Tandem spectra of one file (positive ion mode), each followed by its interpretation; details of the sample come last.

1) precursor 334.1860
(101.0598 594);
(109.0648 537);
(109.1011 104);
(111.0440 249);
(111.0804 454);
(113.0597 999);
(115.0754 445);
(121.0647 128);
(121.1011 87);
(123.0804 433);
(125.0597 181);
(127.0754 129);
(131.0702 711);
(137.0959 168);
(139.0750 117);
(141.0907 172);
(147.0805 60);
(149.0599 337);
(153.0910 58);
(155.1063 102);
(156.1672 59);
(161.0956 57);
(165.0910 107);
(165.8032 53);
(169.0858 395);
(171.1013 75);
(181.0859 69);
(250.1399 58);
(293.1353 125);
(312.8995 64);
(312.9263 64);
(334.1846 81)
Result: C15H28NO7+; most likely C15H24O7 as [M+NH4]+. No structure assigned. It comes off at 264 s.
Assigned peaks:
101.0598 C5H9O2+
109.0648 C7H9O+
109.1011 C8H13+
111.0440 C6H7O2+
111.0804 C7H11O+
113.0597 C6H9O2+
115.0754 C6H11O2+
121.0647 C8H9O+
121.1011 C9H13+
123.0804 C8H11O+
125.0597 C7H9O2+
127.0754 C7H11O2+
131.0702 C6H11O3+
137.0959 C9H13O+
139.0750 C8H11O2+
141.0907 C8H13O2+
147.0805 C10H11O+
149.0599 C9H9O2+
153.0910 C9H13O2+
155.1063 C9H15O2+
161.0956 C11H13O+
165.0910 C10H13O2+
169.0858 C9H13O3+
171.1013 C9H15O3+
181.0859 C10H13O3+
334.1846 C15H28NO7+ precursor

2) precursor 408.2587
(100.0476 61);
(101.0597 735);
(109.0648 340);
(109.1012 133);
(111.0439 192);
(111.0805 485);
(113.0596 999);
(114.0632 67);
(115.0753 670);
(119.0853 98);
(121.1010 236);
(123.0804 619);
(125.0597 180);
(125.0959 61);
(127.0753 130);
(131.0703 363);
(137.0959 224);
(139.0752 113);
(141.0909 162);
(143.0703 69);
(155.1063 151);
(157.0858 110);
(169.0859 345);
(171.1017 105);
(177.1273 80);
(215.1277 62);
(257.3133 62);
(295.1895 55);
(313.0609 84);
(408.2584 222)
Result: C19H38NO8+; most likely C19H34O8 as [M+NH4]+. No structure assigned. It comes off at 291 s.
Assigned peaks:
101.0597 C5H9O2+
109.0648 C7H9O+
109.1012 C8H13+
111.0439 C6H7O2+
111.0805 C7H11O+
113.0596 C6H9O2+
115.0753 C6H11O2+
119.0853 C9H11+
121.1010 C9H13+
123.0804 C8H11O+
125.0597 C7H9O2+
125.0959 C8H13O+
127.0753 C7H11O2+
131.0703 C6H11O3+
137.0959 C9H13O+
139.0752 C8H11O2+
141.0909 C8H13O2+
143.0703 C7H11O3+
155.1063 C9H15O2+
157.0858 C8H13O3+
169.0859 C9H13O3+
171.1017 C9H15O3+
177.1273 C12H17O+
215.1277 C11H19O4+
295.1895 C17H27O4+
408.2584 C19H38NO8+ precursor

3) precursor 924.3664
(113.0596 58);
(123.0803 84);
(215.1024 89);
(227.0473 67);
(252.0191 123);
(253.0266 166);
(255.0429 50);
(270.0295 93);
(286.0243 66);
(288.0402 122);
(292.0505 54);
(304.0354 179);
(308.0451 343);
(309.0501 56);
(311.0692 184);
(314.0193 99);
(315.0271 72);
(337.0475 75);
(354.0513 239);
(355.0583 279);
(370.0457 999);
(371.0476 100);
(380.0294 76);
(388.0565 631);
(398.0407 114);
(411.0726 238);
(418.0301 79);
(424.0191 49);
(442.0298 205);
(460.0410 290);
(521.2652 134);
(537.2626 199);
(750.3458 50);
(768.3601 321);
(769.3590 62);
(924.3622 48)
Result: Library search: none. No formula scored well. Small ions: 123.0803 C8H11O+, 113.0596 C6H9O2+. It comes off at 427 s.

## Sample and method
Acquired on: Q Exactive
Run type: blank
Method: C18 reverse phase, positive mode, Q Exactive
Data set: Populus trees 153 microbial isolates
